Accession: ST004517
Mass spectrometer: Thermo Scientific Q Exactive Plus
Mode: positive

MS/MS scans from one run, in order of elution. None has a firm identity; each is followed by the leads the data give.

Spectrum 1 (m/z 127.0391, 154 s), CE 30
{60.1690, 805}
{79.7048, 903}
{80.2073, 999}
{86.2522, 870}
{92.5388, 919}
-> Ion formula probably C6H7O3+. A better scan would help confirm this. Much of the strong signal is not assigned to this ion. The spectrum may be mixed.

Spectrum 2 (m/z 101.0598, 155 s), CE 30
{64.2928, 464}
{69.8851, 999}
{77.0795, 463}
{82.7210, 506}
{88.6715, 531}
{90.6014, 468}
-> Ion formula probably C5H9O2+. A better scan would help confirm this. Much of the strong signal is not assigned to this ion. The spectrum may be mixed.

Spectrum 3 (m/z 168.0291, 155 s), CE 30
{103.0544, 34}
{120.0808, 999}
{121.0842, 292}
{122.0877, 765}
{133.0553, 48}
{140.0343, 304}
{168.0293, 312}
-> Ion formula probably C7H6NO4+. The call may need more than this one scan. Much of the strong signal is not assigned to this ion. The spectrum may be mixed.

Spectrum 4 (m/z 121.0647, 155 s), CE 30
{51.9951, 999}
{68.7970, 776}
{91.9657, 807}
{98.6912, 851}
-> Ion formula C8H9O+; adduct and structure open. May be an in-source fragment. Much of the strong signal is not assigned to this ion. The spectrum may be mixed.

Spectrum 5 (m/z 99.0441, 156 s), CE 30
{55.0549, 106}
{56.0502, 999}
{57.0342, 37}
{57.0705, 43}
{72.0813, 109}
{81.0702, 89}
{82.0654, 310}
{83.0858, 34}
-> Ion formula C5H7O2+; adduct and structure open. May be an in-source fragment. Much of the strong signal is not assigned to this ion. The spectrum may be mixed.

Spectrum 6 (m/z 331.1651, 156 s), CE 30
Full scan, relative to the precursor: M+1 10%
{72.0813, 93} C4H10N+
{84.0448, 88} C4H6NO+
{84.0811, 158} C5H10N+
{86.0968, 240} C5H12N+
{98.9842, 999}
{117.0759, 60}
{120.0812, 390} C8H10N+
{130.0864, 93} C6H12NO2+
{148.0606, 83} C5H10NO4+
{157.1338, 272} C8H17N2O+
{166.0865, 257} C9H12NO2+
{176.9896, 136}
{185.1288, 109} C9H17N2O2+
{228.0867, 62}
{252.9964, 59}
{254.9946, 74}
-> Ion formula C18H23N2O4+; adduct and structure open. (p = 0.92).
Chance of each structure for C9H11NO2 [2M+H]+: Phenylalanine, NC(Cc1ccccc1)C(=O)O, p=0.30; phenyl-Alanine, CC(Nc1ccccc1)C(=O)O, p=0.05; something else, p=0.65

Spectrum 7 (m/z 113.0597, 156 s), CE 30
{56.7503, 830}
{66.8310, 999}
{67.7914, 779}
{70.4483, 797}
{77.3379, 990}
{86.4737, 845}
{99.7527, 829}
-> Ion formula probably C6H9O2+. A better scan would help confirm this. Much of the strong signal is not assigned to this ion. The spectrum may be mixed.

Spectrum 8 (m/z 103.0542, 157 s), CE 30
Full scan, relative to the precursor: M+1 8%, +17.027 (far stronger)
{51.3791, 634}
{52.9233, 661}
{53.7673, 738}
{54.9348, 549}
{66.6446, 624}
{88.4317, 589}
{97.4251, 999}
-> Ion formula probably C8H7+. May be an in-source fragment. Much of the strong signal is not assigned to this ion.

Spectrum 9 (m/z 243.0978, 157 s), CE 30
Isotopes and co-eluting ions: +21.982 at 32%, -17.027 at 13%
{68.0448, 323}
{70.0657, 59} C4H8N+
{71.0858, 56} C5H11+
{81.0337, 94} C5H5O+
{84.0446, 335} C4H6NO+
{84.0810, 110} C5H10N+
{86.0966, 421} C5H12N+
{99.0439, 137} C5H7O2+
{110.0713, 58}
{117.0548, 226} C5H9O3+
{127.0500, 999} C5H7N2O2+
{129.0662, 81} C5H9N2O2+
{132.1020, 241}
{138.9079, 63}
{174.0962, 60}
{197.1287, 461}
{225.1235, 102}
{226.0674, 62}
-> Likely Thymidine, Cc1cn(C2CC(O)C(CO)O2)c(=O)[nH]c1=O (C10H14N2O5, [M+H]+). (p = 0.72).
Chance of each structure for C10H14N2O5 [M+H]+: Thymidine, Cc1cn(C2CC(O)C(CO)O2)c(=O)[nH]c1=O, p=0.72; CC=C1C(=O)NC(=O)N1C1CC(O)C(CO)O1, p=0.04; something else, p=0.24

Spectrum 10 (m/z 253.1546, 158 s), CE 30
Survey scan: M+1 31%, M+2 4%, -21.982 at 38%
{68.9667, 39}
{72.0812, 703} C4H10N+
{87.0440, 36}
{89.0596, 54}
{89.1073, 33}
{98.9840, 125}
{103.0388, 75} C4H7O3+
{123.0439, 363} C7H7O2+
{165.0547, 295} C9H9O3+
{236.1282, 999} C13H18NO3+
{237.1317, 45}
{253.1544, 809} C13H21N2O3+ precursor
-> Tentatively N-(4-aminobutyl)-3-(3,4-dihydroxyphenyl)propanimidic acid, NCCCCNC(=O)CCc1ccc(O)c(O)c1 (C13H20N2O3, [M+H]+). (p = 0.61).
Chance of each structure for C13H20N2O3 [M+H]+: N-(4-aminobutyl)-3-(3,4-dihydroxyphenyl)propanimidic acid, NCCCCNC(=O)CCc1ccc(O)c(O)c1, p=0.61; something else, p=0.39

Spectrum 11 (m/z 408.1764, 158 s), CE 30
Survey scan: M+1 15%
{69.0372, 141}
{84.0808, 81} C5H10N+
{101.0599, 51} C5H9O2+
{120.0808, 999} C8H10N+
{127.0499, 142} C5H7N2O2+
{129.1021, 92} C6H13N2O+
{166.0862, 753} C9H12NO2+
{249.8967, 54}
{342.6920, 53}
{390.1386, 62}
-> Ion C19H26N3O7+, likely [M+H]+ of C19H25N3O7; structure open. (p = 0.75)

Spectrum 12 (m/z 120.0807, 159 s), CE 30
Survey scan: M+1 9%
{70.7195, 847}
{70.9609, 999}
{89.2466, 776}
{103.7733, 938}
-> Ion formula probably C8H10N+. May be an in-source fragment. Much of the strong signal is not assigned to this ion.

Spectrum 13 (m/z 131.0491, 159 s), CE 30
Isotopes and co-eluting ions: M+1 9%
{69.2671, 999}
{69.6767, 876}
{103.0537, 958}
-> Ion formula probably C9H7O+. A better scan would help confirm this. Much of the strong signal is not assigned to this ion.

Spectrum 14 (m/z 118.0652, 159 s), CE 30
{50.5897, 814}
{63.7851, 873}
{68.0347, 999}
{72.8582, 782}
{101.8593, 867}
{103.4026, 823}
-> Ion formula probably C8H8N+. May be an in-source fragment. Much of the strong signal is not assigned to this ion. The spectrum may be mixed.

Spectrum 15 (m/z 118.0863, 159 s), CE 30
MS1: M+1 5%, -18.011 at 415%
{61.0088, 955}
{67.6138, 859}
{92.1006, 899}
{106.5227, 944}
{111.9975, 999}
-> Ion formula C5H12NO2+; adduct and structure open. Much of the strong signal is not assigned to this ion.

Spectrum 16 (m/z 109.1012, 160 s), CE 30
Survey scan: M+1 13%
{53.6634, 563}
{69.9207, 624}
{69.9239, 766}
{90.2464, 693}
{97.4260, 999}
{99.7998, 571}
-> Ion formula probably C8H13+. May be an in-source fragment. Much of the strong signal is not assigned to this ion.
